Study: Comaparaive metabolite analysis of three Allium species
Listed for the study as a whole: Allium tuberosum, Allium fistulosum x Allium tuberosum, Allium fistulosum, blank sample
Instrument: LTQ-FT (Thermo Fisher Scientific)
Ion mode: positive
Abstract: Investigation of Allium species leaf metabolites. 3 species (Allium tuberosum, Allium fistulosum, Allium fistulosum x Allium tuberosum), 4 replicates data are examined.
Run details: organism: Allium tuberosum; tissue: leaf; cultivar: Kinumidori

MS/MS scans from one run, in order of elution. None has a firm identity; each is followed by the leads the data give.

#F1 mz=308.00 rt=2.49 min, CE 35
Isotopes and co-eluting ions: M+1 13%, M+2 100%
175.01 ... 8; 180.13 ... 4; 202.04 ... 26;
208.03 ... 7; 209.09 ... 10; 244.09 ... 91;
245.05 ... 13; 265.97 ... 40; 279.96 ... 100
Reads as inorganic or metal-containing ion.

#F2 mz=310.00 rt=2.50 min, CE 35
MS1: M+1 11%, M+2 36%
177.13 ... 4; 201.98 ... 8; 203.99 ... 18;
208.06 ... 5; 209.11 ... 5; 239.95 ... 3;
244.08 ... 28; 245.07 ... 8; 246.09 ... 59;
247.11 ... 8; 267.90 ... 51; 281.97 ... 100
Reads as inorganic or metal-containing ion. This scan alone may not settle the call.

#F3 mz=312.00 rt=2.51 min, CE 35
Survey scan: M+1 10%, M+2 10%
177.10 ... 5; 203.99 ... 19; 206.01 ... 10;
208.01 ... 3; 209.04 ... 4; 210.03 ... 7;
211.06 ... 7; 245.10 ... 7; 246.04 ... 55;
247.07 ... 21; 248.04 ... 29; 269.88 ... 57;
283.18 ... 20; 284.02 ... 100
Reads as inorganic or metal-containing ion. This scan alone may not settle the call.
